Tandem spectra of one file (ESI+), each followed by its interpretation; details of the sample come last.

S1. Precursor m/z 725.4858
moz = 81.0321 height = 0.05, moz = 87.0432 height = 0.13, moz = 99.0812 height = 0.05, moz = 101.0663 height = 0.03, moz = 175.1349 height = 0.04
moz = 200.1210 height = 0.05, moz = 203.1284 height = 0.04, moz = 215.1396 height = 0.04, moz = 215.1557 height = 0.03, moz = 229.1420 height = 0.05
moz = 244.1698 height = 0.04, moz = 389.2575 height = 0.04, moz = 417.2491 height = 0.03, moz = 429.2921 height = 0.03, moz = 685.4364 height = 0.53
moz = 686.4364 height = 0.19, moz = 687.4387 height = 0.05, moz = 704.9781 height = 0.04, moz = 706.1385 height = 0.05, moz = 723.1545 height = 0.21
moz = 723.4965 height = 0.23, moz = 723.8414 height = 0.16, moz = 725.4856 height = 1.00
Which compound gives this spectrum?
Fragments with one fitting formula: 99.0812 C6H11O+, 87.0432 C4H7O2+. No formula scored well. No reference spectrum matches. Eluted at 10.8 min.

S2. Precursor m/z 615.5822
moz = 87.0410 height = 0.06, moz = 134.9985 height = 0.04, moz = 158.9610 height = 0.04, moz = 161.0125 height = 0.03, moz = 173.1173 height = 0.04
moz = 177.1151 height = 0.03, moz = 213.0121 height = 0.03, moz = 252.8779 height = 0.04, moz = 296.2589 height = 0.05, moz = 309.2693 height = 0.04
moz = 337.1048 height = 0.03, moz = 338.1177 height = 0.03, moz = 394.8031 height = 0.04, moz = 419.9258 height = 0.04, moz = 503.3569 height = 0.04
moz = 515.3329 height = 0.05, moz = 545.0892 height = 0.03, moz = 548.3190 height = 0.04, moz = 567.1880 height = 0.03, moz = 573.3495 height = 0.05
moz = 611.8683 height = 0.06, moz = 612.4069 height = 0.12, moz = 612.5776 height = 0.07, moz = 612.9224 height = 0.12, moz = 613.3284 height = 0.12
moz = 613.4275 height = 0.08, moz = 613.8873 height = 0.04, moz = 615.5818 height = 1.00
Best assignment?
Best ion formula, uncertain: C38H76N2NaO2+. This ion alone may not settle the call. Eluted at 10.8 min.

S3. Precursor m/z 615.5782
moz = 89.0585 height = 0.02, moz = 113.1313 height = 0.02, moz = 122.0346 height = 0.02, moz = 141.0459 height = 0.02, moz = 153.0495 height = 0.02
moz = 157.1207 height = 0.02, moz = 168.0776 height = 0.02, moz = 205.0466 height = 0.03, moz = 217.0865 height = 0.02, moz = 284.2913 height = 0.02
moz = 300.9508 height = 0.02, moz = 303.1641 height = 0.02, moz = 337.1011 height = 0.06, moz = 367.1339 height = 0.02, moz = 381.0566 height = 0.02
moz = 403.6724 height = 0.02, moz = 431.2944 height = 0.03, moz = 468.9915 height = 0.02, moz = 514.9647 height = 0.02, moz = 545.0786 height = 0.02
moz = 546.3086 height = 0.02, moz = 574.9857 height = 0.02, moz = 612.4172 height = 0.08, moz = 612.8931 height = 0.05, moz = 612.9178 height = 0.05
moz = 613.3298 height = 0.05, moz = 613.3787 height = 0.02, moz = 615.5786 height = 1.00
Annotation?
Best ion formula, uncertain: C38H76N2NaO2+. This ion alone may not settle the call. Eluted at 10.8 min.

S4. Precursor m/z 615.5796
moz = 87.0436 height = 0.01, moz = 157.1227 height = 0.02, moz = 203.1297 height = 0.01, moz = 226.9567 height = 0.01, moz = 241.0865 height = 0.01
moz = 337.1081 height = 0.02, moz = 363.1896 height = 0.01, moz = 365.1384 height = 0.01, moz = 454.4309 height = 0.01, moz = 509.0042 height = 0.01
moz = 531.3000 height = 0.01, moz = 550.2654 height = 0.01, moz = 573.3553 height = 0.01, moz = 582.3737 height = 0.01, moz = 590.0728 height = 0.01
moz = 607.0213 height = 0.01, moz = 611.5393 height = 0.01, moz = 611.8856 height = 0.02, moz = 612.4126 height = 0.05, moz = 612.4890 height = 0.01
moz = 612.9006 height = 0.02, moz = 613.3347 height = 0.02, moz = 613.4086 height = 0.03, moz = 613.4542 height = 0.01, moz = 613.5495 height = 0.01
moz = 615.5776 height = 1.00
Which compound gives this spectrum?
Best ion formula, uncertain: C38H76N2NaO2+. This ion alone may not settle the call. Eluted at 10.8 min.

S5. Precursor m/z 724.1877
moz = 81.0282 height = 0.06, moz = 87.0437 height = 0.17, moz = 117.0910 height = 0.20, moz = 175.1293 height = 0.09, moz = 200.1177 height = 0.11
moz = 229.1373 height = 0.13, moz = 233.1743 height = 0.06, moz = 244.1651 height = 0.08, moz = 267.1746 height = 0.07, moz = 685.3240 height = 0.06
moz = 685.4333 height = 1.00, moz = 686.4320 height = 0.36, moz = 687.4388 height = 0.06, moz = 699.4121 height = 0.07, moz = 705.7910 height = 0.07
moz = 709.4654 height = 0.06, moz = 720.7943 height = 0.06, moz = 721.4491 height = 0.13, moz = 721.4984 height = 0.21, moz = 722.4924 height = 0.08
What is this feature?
Fragments with one fitting formula: 117.0910 C6H13O2+, 87.0437 C4H7O2+. No formula scored well. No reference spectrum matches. Eluted at 10.9 min.

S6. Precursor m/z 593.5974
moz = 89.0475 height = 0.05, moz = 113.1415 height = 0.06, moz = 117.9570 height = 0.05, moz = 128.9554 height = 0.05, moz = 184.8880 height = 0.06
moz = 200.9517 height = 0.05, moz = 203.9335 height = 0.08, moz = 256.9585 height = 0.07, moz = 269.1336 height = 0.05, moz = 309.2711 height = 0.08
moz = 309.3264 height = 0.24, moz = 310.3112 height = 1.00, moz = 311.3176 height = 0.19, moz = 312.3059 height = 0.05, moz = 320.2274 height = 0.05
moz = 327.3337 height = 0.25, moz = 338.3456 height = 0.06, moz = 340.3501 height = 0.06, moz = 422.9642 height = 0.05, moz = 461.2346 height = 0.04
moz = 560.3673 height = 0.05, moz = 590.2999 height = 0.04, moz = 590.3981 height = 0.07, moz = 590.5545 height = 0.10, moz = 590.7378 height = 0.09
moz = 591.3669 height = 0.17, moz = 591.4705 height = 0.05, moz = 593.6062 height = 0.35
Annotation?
Likely CCCCCCCCCCCCCCCCCC(=O)NCCNC(=O)CCCCCCCCCCCCCCCCC or a close isomer (C38H76N2O2, [M+H]+). Class: Fatty Acyls. Eluted at 10.9 min.
Annotated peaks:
  310.3112 C20H40NO+
  309.3264 C20H41N2+
Candidates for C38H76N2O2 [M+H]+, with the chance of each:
  CCCCCCCCCCCCCCCCCC(=O)NCCNC(=O)CCCCCCCCCCCCCCCCC: 0.71
  none of these: 0.29

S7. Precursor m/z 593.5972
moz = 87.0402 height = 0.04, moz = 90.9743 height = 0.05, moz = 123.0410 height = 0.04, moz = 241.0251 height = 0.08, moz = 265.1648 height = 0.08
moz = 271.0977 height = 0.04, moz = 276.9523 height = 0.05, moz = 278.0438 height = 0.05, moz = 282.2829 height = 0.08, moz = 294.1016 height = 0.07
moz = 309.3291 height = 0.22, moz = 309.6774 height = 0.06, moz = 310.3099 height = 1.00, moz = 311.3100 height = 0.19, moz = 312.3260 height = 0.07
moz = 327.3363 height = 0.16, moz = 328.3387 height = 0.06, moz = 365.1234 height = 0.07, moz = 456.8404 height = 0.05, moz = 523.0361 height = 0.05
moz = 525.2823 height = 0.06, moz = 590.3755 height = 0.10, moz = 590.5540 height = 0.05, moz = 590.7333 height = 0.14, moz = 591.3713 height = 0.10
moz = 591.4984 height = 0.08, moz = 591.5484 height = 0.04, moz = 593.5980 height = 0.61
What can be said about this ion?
Ion C38H77N2O2+, likely [M+H]+ of C38H76N2O2; structure open. Class: Fatty Acyls. Eluted at 10.9 min.
Annotated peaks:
  593.5980 C38H77N2O2+ (precursor)
  327.3363 C20H43N2O+
  312.3260 C20H42NO+
  310.3099 C20H40NO+
Candidates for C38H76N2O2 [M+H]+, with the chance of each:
  CCCCCCCCCCCCCCCCCC(=O)NCCNC(=O)CCCCCCCCCCCCCCCCC: 0.48
  CC(C)CCCCCCCCCCCCCCC(=O)NCCNC(=O)CCCCCCCCCCCCCCC(C)C: 0.11
  none of these: 0.41

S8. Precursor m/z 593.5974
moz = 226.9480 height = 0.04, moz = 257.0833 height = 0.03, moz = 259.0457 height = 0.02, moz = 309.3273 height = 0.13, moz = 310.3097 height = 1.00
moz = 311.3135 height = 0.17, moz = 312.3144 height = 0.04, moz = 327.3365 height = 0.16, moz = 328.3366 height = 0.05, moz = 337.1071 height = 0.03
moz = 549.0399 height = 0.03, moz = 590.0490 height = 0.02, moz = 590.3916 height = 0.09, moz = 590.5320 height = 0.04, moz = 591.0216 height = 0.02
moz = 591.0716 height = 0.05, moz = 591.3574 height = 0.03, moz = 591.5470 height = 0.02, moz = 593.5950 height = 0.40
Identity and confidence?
[M+H]+ of C38H76N2O2; a weak lead is CCCCCCCCCCCCCCCCCC(=O)NCCNC(=O)CCCCCCCCCCCCCCCCC or something close to it. A better scan would help confirm this. Eluted at 10.9 min.
Annotated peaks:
  593.5950 C38H77N2O2+ (precursor)
  327.3365 C20H43N2O+
  310.3097 C20H40NO+
  309.3273 C20H41N2+
Candidates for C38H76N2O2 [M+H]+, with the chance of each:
  CCCCCCCCCCCCCCCCCC(=O)NCCNC(=O)CCCCCCCCCCCCCCCCC: 0.65
  none of these: 0.35

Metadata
Mass spectrometer: maXis
Run type: pooled QC
Project: Danone fermentation study
